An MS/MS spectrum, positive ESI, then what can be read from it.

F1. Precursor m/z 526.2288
95.086  37% C7H11+, 107.086  61% C8H11+, 109.065  55% C7H9O+, 119.086  51% C9H11+, 121.101  46%, 123.081  57%, 133.101  40%, 135.081  41%, 137.060  36% C8H9O2+, 137.096  39% C9H13O+, 139.075  41% C8H11O2+, 145.102  36%, 149.096  51%, 151.076  36% C9H11O2+, 159.117  35%, 161.096  55%, 163.075  38% C10H11O2+, 165.091  42% C10H13O2+, 173.096  39%, 175.075  35% C11H11O2+, 175.111  47% C12H15O+, 177.091  47% C11H13O2+, 187.112  37%, 189.091  36% C12H13O2+, 191.107  38% C12H15O2+, 203.107  32% C13H15O2+, 219.101  32% C13H15O3+, 229.122  32% C15H17O2+, 417.195  32%, 427.167  33%, 445.176  43%, 463.199  47% C24H31O9+ (CH5NO2 lost), 473.169  65%, 491.185  100%, 509.207  46%, 526.223  48% C25H36NO11+ (precursor)
Call: Tentative composition C25H36NO11+. This ion alone may not settle the call. Observed at 384 s.

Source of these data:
Source given for the study: environmental samples
Mass spectrometer: Q Exactive
Study design: Coastal seawater samples from Algoa Bay, South Africa, collected in 2019, were extracted and profiled by untargeted LC-MS/MS to characterise dissolved organic matter. Runs include DOM samples, Green and Salty sample groups, blanks and pooled QCs.
Preparation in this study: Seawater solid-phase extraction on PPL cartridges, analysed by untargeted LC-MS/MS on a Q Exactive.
Material: coastal sea water DOM
Extract: PPL solid-phase extraction
Title: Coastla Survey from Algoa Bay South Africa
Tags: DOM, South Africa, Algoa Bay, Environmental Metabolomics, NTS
